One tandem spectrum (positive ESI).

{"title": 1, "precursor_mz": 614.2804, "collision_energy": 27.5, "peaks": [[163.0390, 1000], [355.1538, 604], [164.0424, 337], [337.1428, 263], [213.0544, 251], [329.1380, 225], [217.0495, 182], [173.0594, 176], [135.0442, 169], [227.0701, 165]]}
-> Unassigned.
